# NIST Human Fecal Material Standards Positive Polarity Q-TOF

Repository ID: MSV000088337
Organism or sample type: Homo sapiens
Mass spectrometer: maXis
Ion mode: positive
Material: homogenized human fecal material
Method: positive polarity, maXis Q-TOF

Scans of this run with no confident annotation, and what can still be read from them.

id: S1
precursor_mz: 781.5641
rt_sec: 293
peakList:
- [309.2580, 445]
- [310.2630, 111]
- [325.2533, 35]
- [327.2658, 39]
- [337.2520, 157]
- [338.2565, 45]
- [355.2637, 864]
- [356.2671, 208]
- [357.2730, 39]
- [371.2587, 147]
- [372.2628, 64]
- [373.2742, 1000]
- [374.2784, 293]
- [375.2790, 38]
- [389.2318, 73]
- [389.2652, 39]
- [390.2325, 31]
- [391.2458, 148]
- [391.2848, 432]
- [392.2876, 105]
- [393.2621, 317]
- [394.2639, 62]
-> Composition C48H77O8+; not identified further.

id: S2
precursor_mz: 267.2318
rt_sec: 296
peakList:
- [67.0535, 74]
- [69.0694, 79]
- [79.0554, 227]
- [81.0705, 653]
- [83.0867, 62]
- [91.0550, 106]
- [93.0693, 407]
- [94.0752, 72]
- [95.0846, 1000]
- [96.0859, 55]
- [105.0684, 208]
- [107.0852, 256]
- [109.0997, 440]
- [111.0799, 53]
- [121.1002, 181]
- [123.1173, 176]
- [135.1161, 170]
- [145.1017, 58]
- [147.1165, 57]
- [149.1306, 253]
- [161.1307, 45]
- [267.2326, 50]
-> Composition C17H31O2+; not identified further. A better scan would help confirm this.
Annotated peaks: 267.2326: C17H31O2+ (precursor); 135.1161: C10H15+; 123.1173: C9H15+; 121.1002: C9H13+; 111.0799: C7H11O+; 107.0852: C8H11+; 105.0684: C8H9+; 95.0846: C7H11+; 93.0693: C7H9+; 81.0705: C6H9+; 69.0694: C5H9+; 67.0535: C5H7+

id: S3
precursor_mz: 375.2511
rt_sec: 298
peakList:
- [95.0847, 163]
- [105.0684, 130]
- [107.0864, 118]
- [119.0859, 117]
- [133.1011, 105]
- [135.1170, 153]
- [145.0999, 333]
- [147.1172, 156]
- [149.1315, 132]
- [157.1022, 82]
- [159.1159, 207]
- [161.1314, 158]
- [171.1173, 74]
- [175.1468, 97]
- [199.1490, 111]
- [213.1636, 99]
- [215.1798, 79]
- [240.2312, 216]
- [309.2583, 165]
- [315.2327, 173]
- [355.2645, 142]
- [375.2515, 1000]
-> Tentative composition C23H35O4+.
Annotated peaks: 375.2515: C23H35O4+ (precursor); 213.1636: C16H21+; 175.1468: C13H19+; 161.1314: C12H17+; 159.1159: C12H15+; 149.1315: C11H17+; 147.1172: C11H15+; 145.0999: C11H13+; 135.1170: C10H15+; 133.1011: C10H13+; 119.0859: C9H11+; 105.0684: C8H9+; 95.0847: C7H11+

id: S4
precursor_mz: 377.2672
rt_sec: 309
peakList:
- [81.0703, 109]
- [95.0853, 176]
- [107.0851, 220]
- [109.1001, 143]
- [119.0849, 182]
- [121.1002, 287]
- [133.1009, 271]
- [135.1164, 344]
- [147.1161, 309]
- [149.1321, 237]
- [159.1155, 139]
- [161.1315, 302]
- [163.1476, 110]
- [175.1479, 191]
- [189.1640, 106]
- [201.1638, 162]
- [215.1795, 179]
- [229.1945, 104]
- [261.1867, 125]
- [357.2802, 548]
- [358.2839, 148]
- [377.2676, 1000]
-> Tentative composition C23H37O4+.
Annotated peaks: 377.2676: C23H37O4+ (precursor); 229.1945: C17H25+; 215.1795: C16H23+; 201.1638: C15H21+; 175.1479: C13H19+; 163.1476: C12H19+; 161.1315: C12H17+; 159.1155: C12H15+; 149.1321: C11H17+; 147.1161: C11H15+; 135.1164: C10H15+; 133.1009: C10H13+; 121.1002: C9H13+; 119.0849: C9H11+; 109.1001: C8H13+; 107.0851: C8H11+; 95.0853: C7H11+; 81.0703: C6H9+

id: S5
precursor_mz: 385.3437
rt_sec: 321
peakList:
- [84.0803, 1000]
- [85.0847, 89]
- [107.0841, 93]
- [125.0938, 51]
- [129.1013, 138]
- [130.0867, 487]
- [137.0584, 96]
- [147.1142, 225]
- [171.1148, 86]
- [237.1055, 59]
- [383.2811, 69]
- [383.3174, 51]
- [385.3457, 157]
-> [M+H]+ of C22H44N2O3; a weak lead is Lys-C16:0, CCCCCCCCCCCCCCCC(=O)NC(CCCCN)C(=O)O or something close to it. A better scan would help confirm this.
Annotated peaks: 137.0584: C8H9O2+; 129.1013: C6H13N2O+; 84.0803: C5H10N+
Chance of each structure for C22H44N2O3 [M+H]+: Lys-C16:0, CCCCCCCCCCCCCCCC(=O)NC(CCCCN)C(=O)O 0.50; something else 0.50

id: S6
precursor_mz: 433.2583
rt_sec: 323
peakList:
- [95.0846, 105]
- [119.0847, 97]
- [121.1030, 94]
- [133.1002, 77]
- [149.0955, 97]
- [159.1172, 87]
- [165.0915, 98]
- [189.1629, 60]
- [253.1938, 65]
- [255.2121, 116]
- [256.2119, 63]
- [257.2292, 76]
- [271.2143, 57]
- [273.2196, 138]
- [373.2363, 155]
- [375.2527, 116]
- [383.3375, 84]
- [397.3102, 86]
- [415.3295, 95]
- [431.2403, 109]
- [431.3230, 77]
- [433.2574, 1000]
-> Tentative composition C25H37O6+.

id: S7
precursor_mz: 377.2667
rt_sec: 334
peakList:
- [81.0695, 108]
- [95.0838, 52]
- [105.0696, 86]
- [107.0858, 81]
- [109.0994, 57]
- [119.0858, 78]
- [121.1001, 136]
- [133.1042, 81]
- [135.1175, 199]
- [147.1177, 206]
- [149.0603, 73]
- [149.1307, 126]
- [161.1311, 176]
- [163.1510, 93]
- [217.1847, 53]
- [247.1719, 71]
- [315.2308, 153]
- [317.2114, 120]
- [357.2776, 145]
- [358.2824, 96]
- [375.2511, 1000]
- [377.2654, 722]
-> Tentative composition C21H38NaO4+. A better scan would help confirm this.

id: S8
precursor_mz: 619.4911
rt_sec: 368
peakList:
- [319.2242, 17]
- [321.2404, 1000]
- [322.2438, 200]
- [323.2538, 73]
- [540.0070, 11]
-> Tentative composition C36H68NaO6+.
Annotated peaks: 323.2538: C18H36NaO3+
